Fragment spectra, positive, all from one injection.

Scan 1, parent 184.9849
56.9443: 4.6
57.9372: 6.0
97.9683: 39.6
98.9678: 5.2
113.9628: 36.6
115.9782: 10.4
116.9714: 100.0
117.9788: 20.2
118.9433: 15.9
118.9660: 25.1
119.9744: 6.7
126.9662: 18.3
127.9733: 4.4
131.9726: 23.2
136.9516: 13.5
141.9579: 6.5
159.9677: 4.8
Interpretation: Likely inorganic or metal-containing ion. Retention time: 797 s.

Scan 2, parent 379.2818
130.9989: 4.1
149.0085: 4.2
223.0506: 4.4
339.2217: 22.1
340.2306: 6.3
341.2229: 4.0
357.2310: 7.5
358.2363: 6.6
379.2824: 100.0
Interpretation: The ion is C21H40NaO4+. Another ion of the same compound would help confirm this. Retention time: 517 s.

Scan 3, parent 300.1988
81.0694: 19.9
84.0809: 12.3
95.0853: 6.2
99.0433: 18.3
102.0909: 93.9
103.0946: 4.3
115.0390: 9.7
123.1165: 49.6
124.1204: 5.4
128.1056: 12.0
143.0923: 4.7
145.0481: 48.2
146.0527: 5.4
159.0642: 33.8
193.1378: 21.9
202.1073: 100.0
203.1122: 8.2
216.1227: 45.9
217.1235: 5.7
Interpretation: Probably not a sample metabolite as such: magnesium adduct ion, MgC12H31NO4Na+. Retention time: 214 s.

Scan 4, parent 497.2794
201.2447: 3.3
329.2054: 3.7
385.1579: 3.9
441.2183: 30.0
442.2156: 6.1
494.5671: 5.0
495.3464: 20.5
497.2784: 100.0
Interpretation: The ion is C28H43NaO4P+. Another ion of the same compound would help confirm this. Retention time: 496 s.

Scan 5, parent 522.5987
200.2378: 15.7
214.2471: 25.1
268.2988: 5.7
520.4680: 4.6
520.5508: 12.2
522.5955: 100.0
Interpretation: The ion is C36H76N+. A better scan would help confirm this. Retention time: 651 s.

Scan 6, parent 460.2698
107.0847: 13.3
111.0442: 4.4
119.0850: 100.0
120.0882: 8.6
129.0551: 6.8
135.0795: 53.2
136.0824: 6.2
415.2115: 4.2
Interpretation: Small ions: 119.0850 C9H11+, 107.0847 C8H11+. No confident formula. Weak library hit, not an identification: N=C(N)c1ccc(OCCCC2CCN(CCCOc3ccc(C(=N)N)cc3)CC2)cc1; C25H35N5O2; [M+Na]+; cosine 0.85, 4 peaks. Retention time: 378 s.

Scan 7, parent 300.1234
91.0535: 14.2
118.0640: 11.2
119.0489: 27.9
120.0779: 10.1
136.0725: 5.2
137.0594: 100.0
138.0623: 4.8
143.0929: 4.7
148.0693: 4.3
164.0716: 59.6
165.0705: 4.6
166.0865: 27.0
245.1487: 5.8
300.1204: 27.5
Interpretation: Fragments: 166.0865 C9H12NO2+, 137.0594 C8H9O2+, 119.0489 C8H7O+. Best ion formula, uncertain: C17H18NO4+. Retention time: 203 s.

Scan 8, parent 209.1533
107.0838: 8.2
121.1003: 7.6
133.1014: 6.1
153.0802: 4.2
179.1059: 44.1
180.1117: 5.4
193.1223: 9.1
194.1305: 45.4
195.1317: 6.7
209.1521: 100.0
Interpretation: Best ion formula, uncertain: C13H21O2+. The call may need more than this one scan. Retention time: 385 s.

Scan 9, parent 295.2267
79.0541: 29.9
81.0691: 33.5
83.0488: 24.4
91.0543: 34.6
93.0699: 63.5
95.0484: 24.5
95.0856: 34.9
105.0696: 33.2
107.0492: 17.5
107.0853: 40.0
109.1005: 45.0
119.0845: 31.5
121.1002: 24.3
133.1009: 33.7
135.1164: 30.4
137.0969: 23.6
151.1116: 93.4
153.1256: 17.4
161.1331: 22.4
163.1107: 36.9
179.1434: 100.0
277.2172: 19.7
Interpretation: Assigned ions: 163.1107 C11H15O+, 151.1116 C10H15O+, 109.1005 C8H13+, 107.0853 C8H11+, 95.0856 C7H11+, 93.0699 C7H9+. The ion is C18H31O3+. Retention time: 434 s.

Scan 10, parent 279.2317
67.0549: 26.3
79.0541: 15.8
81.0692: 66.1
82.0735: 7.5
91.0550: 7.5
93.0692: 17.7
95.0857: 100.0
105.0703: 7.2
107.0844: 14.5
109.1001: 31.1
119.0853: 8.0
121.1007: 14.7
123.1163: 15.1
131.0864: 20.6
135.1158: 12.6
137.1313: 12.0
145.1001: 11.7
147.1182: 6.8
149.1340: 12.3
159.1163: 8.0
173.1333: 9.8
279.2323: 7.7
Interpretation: Fragment formulas: 109.1001 C8H13+, 95.0857 C7H11+, 81.0692 C6H9+, 67.0549 C5H7+. Probably FA 18:3, C18H30O2, as [M+H]+. Retention time: 424 s.

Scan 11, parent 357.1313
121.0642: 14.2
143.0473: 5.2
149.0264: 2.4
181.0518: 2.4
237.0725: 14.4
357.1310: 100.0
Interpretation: Peaks explained: 237.0725 C10H14NaO5+, 121.0642 C8H9O+. C18H22NaO6+; most likely C18H22O6 as [M+Na]+. No structure assigned. Retention time: 315 s.

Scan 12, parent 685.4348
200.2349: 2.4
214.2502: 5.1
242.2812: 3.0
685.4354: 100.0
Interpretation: Best ion formula, uncertain: C42H63NaO4P+. Another ion of the same compound would help confirm this. Retention time: 708 s.

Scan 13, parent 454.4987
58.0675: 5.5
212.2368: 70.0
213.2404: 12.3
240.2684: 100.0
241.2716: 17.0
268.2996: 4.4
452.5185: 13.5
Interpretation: Fragments: 240.2684 C16H34N+, 212.2368 C14H30N+. Best ion formula, uncertain: C30H64NO+. Retention time: 623 s.

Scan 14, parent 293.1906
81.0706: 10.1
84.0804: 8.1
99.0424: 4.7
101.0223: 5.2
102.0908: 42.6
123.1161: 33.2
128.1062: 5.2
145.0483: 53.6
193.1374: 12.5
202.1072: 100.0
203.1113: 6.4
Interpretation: Small ions: 123.1161 C9H15+, 102.0908 C5H12NO+, 84.0804 C5H10N+. No confident formula. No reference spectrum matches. Retention time: 191 s.

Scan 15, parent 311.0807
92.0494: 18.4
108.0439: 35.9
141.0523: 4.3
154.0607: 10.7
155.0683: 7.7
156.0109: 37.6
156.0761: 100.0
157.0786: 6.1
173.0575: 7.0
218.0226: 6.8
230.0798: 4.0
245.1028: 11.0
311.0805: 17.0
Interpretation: Assigned ions: 156.0761 C6H10N3O2+, 156.0109 C6H6NO2S+. [M+H]+ of C12H14N4O4S, probably Sulfadimethoxine, COc1cc(NS(=O)(=O)c2ccc(N)cc2)nc(OC)n1. Retention time: 263 s.
Possible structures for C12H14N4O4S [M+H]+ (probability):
  Sulfadimethoxine, COc1cc(NS(=O)(=O)c2ccc(N)cc2)nc(OC)n1: 0.79
  sulphamoprine, COc1cc(OC)nc(NS(=O)(=O)c2ccc(N)cc2)n1: 0.09
  Sulfadoxine, COc1ncnc(NS(=O)(=O)c2ccc(N)cc2)c1OC: 0.05
  not listed: 0.07

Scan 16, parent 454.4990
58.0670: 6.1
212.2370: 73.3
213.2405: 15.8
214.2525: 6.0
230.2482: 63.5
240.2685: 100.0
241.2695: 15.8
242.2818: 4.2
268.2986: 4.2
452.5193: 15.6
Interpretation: Main product ions: 268.2986 C18H38N+, 240.2685 C16H34N+, 214.2525 C14H32N+, 212.2370 C14H30N+. Best ion formula, uncertain: C30H64NO+. Retention time: 717 s.

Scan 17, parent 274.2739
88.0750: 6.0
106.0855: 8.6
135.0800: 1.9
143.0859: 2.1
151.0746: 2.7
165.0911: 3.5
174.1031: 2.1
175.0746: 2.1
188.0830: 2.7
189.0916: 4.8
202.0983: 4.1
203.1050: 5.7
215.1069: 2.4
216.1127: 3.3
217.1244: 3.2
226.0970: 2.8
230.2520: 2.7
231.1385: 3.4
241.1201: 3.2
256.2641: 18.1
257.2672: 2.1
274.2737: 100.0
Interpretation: Best ion formula, uncertain: C16H36NO2+. Retention time: 346 s.

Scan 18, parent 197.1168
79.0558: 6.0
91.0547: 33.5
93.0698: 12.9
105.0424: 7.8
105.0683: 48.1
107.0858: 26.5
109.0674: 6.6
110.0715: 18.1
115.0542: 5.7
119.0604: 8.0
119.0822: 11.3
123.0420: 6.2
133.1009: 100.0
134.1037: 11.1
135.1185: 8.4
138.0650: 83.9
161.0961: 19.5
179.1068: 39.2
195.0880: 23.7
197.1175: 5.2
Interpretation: Losses from the precursor: 2 H2O to 161.0961, CH2O2 + H2O to 133.1009. Fragments: 179.1068 C11H15O2+, 133.1009 C10H13+, 107.0858 C8H11+, 91.0547 C7H7+. [M+H]+ of C11H16O3; best candidate, uncertain: Loliolide, CC1(C)CC(O)CC2(C)OC(=O)C=C12. Retention time: 222 s.
Possible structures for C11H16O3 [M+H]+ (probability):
  Loliolide, CC1(C)CC(O)CC2(C)OC(=O)C=C12: 0.64
  CC1(C)CC2=CC(=O)OC2C(C)(O)C1: 0.06
  not listed: 0.30

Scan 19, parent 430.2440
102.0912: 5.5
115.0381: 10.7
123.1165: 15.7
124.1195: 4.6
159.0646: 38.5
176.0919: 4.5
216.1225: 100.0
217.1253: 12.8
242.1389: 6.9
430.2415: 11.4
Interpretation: Fragments: 216.1225 C10H18NO4+, 159.0646 C7H11O4+, 123.1165 C9H15+, 115.0381 C5H7O3+. [M+H]+ of C21H35NO8, probably COC(=O)CCC(=O)OCCN1C(C)(C)CC(OC(=O)CCC(=O)OC)CC1(C)C. Retention time: 236 s.
Possible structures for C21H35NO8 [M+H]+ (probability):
  COC(=O)CCC(=O)OCCN1C(C)(C)CC(OC(=O)CCC(=O)OC)CC1(C)C: 0.78
  not listed: 0.22

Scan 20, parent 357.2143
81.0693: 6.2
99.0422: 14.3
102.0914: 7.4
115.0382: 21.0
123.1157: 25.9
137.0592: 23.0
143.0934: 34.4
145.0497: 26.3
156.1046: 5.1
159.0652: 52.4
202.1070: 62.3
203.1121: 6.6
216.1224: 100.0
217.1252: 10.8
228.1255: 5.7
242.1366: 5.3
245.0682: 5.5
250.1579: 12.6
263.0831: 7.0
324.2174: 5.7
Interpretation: Probably not a sample metabolite as such: magnesium adduct ion, MgC17H34N2O2Cl+. Retention time: 242 s.

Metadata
Source given for the study: food metagenome
MS platform: maXis
Method: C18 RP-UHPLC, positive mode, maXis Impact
Extract: ethanol
Dataset: GFOP - Food - Plate8 normalLQ
Tags: Global FoodOmics, GFOP, food, beverage, liquid, metabolome
Repository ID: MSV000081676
